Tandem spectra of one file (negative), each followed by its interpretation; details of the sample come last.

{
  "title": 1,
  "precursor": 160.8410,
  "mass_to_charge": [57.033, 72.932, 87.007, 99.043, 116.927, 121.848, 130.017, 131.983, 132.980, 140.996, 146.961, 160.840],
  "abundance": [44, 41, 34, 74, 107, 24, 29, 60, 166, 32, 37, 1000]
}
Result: Likely inorganic or metal-containing ion. This scan alone may not settle the call. (p = 0.78). RT = 9.0 min Collision energy 30.

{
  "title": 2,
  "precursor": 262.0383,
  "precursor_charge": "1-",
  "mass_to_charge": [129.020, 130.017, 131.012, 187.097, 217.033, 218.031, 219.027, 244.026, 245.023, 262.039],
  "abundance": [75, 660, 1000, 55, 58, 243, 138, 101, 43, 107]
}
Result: Likely metal adduct ion. (p = 0.60). RT = 9.1 min Collision energy 30.

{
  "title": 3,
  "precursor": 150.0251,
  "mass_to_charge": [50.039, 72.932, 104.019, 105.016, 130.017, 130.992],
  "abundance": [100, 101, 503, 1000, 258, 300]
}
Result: Losses from the precursor: HF to 130.017, CH2O2 to 104.019. RT = 9.2 min Collision energy 30.

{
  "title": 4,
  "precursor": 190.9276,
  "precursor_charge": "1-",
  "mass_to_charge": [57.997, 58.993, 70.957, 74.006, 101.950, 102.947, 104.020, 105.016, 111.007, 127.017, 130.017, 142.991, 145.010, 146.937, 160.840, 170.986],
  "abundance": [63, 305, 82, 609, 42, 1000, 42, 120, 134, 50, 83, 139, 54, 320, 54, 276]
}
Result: Likely inorganic or metal-containing ion. (p = 0.80). RT = 9.2 min Collision energy 30.

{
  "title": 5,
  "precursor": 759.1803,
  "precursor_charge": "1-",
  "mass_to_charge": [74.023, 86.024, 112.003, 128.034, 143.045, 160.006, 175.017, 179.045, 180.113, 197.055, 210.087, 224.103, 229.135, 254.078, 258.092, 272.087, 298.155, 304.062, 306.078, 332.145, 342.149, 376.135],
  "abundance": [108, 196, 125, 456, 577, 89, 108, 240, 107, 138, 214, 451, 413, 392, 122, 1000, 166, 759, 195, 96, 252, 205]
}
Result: Unknown. RT = 9.3 min Collision energy 30.

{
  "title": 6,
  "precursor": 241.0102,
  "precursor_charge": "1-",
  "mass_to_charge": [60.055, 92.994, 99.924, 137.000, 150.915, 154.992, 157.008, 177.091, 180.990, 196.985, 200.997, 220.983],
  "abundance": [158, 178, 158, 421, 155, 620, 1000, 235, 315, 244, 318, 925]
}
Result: Ion formula probably C6H4F7O2-. RT = 9.3 min Collision energy 30.

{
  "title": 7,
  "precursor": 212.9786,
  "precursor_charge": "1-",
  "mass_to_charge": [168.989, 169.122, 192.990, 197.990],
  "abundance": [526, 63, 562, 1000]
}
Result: Ion formula C4F7O2-; adduct and structure open. This scan alone may not settle the call. Some main peaks are unassigned, so the spectrum may be mixed. RT = 9.4 min Collision energy 30.

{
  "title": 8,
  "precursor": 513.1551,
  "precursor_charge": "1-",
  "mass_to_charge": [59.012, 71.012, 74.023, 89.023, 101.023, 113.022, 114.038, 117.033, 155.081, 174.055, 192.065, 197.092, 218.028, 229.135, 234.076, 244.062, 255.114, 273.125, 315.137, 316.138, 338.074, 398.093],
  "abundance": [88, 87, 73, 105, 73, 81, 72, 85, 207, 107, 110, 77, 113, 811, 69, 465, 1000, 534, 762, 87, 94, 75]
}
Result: C22H29N2O10S-; most likely C22H30N2O10S as [M-H]-. No structure assigned. RT = 9.4 min Collision energy 30.

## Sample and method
Source: Homo sapiens
Instrument: Agilent 6545 QTOF
Study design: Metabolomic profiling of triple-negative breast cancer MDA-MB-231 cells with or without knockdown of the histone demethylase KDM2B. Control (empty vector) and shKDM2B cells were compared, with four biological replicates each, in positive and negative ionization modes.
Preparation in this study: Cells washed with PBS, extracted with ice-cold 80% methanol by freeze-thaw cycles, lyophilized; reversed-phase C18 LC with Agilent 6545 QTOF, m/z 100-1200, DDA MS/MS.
Strain: MDA-MB-231
Genotype: KDM2B knockdown (shKDM2B)
Extract: 80% methanol
Material: breast cancer cells
Study: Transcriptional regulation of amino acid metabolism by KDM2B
